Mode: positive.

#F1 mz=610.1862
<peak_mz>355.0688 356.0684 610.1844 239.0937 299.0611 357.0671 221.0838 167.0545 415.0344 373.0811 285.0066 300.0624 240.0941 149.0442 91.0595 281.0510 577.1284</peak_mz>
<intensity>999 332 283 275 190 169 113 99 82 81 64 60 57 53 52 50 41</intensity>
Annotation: Likely siloxane background ion. Estimated probability 0.95. tR 1134 s.

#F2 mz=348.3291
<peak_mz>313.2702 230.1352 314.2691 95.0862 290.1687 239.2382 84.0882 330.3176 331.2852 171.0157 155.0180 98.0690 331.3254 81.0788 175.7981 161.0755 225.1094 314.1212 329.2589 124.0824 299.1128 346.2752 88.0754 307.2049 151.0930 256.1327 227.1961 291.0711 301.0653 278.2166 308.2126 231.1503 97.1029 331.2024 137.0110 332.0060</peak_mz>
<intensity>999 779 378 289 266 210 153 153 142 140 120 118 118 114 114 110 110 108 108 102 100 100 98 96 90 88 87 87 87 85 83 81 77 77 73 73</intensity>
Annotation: Neutral losses: H2O to 330.3176. Fragments with one fitting formula: 95.0862 C7H11+, 88.0754 C4H10NO+. No formula scored well. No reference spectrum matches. tR 1139 s.

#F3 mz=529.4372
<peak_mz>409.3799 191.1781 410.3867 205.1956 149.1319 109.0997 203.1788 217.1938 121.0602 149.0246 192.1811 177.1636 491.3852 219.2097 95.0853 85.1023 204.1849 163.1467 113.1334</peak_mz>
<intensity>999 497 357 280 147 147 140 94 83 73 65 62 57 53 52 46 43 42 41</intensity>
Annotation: Candidate ion formulas, none certain: C33H57N2O3+ 0.31. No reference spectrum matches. tR 1143 s.

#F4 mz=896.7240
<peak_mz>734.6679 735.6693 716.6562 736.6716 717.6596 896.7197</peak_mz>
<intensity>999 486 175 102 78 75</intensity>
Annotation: Neutral losses: C6H10O5 to 734.6679, C6H12O6 to 716.6562. No formula scored well. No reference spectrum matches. tR 1156 s.

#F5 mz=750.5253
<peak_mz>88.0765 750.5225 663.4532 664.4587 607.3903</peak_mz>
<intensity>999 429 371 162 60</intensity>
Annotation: Fragments with one fitting formula: 88.0765 C4H10NO+. Candidate ion formulas, none certain: C39H77NO10P+ 0.20. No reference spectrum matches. tR 1158 s.

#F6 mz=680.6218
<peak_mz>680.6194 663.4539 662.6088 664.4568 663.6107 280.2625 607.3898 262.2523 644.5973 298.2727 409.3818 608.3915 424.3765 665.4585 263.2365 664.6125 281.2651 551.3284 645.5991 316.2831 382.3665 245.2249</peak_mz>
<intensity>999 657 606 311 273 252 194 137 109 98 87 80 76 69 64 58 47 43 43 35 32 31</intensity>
<ion>"precursor" "" "C42H80NO4+ (H2O lost)" "" "" "C18H34NO+" "" "C18H32N+" "C42H78NO3+ (2 H2O lost)" "C18H36NO2+" "" "" "C26H50NO3+" "" "C18H31O+" "" "" "" "" "C18H38NO3+" "C24H48NO2+" "C18H29+"</ion>
Annotation: Best ion formula, uncertain: C42H82NO5+. A better scan would help confirm this. Estimated probability 0.82. tR 1154 s.

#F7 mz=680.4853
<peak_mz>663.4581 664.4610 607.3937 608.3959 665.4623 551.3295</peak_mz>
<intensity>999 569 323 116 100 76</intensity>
<ion>"C42H64O4P+ (NH3 lost)" "" "C38H56O4P+ (C4H11N lost)" "" "" "C34H48O4P+"</ion>
Annotation: [M+NH4]+ of C42H63O4P; best candidate, uncertain: Tris(2,4-di-tert-butylphenyl)phosphate, CC(C)(C)c1ccc(OP(=O)(Oc2ccc(C(C)(C)C)cc2C(C)(C)C)Oc2ccc(C(C)(C)C)cc2C(C)(C)C)c(C(C)(C)C)c1. Estimated probability 0.67. tR 1157 s.
Structure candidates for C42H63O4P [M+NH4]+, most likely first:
  Tris(2,4-di-tert-butylphenyl)phosphate, CC(C)(C)c1ccc(OP(=O)(Oc2ccc(C(C)(C)C)cc2C(C)(C)C)Oc2ccc(C(C)(C)C)cc2C(C)(C)C)c(C(C)(C)C)c1 0.67
  none of these 0.33

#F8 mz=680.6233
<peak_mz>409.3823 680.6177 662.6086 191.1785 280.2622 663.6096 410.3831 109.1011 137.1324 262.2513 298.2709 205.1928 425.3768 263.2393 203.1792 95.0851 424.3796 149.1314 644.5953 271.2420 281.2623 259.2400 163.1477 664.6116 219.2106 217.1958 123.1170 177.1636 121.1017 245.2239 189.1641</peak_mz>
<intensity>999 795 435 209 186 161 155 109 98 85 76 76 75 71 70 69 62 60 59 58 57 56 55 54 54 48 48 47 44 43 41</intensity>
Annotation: Best ion formula, uncertain: C42H82NO5+. A better scan would help confirm this. tR 1150 s.

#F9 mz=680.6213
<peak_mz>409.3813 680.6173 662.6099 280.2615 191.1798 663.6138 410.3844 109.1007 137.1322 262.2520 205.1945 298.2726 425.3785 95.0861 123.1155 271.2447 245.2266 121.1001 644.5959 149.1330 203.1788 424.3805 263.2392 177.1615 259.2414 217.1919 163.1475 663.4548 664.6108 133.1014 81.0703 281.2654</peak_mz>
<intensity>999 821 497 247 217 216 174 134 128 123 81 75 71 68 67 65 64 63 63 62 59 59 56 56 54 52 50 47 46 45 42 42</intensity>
<ion>"" "precursor" "C42H80NO4+ (H2O lost)" "C18H34NO+" "C14H23+" "" "" "C8H13+" "C10H17+" "C18H32N+" "C15H25+" "C18H36NO2+" "" "C7H11+" "C9H15+" "" "C18H29+" "C9H13+" "C42H78NO3+ (2 H2O lost)" "C11H17+" "C15H23+" "C26H50NO3+" "C18H31O+" "C13H21+" "C19H31+" "C16H25+" "C12H19+" "" "" "C10H13+" "C6H9+" ""</ion>
Annotation: Best ion formula, uncertain: C42H82NO5+. A better scan would help confirm this. Estimated probability 0.70. tR 1151 s.

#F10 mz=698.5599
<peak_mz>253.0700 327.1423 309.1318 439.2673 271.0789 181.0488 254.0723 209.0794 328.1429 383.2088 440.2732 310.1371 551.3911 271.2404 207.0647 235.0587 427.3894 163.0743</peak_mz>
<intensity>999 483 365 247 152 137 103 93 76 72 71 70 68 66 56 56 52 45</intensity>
<ion>"C12H13O6+" "C16H23O7+" "C16H21O6+" "" "C12H15O7+" "C9H9O4+" "" "C11H13O4+" "" "" "" "" "" "C20H31+" "C11H11O4+" "C12H11O5+" "" "C10H11O2+"</ion>
Annotation: Likely formula C40H72O8 ([M+NH4]+, ion C40H76NO8+). Estimated probability 0.84. tR 1134 s.

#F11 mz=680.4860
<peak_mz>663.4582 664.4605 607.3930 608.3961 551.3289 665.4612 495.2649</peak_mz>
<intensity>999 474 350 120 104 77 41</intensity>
<ion>"C42H64O4P+ (NH3 lost)" "" "C38H56O4P+ (C4H11N lost)" "" "C34H48O4P+" "" "C30H40O4P+"</ion>
Annotation: [M+NH4]+ of C42H63O4P; best candidate, uncertain: Tris(2,4-di-tert-butylphenyl)phosphate, CC(C)(C)c1ccc(OP(=O)(Oc2ccc(C(C)(C)C)cc2C(C)(C)C)Oc2ccc(C(C)(C)C)cc2C(C)(C)C)c(C(C)(C)C)c1. Estimated probability 0.67. tR 1159 s.
Structure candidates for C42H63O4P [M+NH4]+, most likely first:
  Tris(2,4-di-tert-butylphenyl)phosphate, CC(C)(C)c1ccc(OP(=O)(Oc2ccc(C(C)(C)C)cc2C(C)(C)C)Oc2ccc(C(C)(C)C)cc2C(C)(C)C)c(C(C)(C)C)c1 0.67
  none of these 0.33

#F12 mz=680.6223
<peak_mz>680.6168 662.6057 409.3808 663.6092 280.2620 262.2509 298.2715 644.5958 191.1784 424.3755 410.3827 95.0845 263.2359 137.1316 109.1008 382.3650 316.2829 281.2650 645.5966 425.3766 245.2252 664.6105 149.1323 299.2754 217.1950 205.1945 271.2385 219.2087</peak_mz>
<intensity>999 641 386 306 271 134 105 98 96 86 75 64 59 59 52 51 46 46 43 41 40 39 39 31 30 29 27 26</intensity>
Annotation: Neutral losses: H2O to 662.6057, 2 H2O to 644.5958. No formula scored well. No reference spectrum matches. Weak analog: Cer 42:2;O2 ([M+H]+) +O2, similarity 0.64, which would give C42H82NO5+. tR 1147 s.

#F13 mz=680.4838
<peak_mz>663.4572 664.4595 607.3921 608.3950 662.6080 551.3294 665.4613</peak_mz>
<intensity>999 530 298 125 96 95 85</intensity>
<ion>"C42H64O4P+ (NH3 lost)" "" "C38H56O4P+ (C4H11N lost)" "" "" "C34H48O4P+" ""</ion>
Annotation: [M+NH4]+ of C42H63O4P; best candidate, uncertain: Tris(2,4-di-tert-butylphenyl)phosphate, CC(C)(C)c1ccc(OP(=O)(Oc2ccc(C(C)(C)C)cc2C(C)(C)C)Oc2ccc(C(C)(C)C)cc2C(C)(C)C)c(C(C)(C)C)c1. Estimated probability 0.66. tR 1156 s.
Structure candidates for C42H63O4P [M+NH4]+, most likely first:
  Tris(2,4-di-tert-butylphenyl)phosphate, CC(C)(C)c1ccc(OP(=O)(Oc2ccc(C(C)(C)C)cc2C(C)(C)C)Oc2ccc(C(C)(C)C)cc2C(C)(C)C)c(C(C)(C)C)c1 0.66
  none of these 0.34

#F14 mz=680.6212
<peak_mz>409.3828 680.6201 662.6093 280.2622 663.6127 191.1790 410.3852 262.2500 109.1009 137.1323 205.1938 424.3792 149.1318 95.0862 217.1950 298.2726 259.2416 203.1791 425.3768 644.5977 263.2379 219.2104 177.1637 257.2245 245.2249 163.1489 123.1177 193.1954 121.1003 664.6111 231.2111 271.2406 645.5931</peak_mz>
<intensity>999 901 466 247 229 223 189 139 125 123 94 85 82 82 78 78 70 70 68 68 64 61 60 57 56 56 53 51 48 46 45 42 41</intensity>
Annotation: Neutral losses: H2O to 662.6093. Fragments with one fitting formula: 163.1489 C12H19+, 123.1177 C9H15+, 95.0862 C7H11+. No formula scored well. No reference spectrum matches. tR 1145 s.

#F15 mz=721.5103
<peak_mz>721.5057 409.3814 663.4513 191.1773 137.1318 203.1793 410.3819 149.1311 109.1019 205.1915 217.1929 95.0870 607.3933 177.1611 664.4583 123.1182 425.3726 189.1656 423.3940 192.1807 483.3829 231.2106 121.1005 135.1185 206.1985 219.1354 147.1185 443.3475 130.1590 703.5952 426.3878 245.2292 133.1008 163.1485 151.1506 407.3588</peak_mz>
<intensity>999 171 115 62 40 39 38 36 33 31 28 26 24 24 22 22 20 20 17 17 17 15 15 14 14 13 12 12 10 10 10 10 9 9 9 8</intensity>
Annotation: Fragments with one fitting formula: 163.1485 C12H19+, 130.1590 C8H20N+, 123.1182 C9H15+, 109.1019 C8H13+, 95.0870 C7H11+. No formula scored well. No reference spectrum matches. tR 1154 s.

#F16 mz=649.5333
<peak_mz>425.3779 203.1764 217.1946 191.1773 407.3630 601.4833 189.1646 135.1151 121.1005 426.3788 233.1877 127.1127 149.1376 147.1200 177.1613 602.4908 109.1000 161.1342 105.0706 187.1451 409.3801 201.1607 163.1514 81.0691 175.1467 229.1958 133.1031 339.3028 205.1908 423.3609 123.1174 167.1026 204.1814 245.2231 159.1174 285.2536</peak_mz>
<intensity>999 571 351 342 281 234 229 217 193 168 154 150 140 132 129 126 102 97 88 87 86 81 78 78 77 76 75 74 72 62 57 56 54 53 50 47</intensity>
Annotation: Fragments with one fitting formula: 149.1376 C5H17N4O+, 123.1174 C9H15+. No formula scored well. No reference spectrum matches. tR 1153 s.

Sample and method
Source: Euphorbia peplus
Mass spectrometer: Maxis II q-TOF
Preparation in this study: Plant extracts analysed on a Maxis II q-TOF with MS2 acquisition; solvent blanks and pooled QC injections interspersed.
Project: Various plant parts
MassIVE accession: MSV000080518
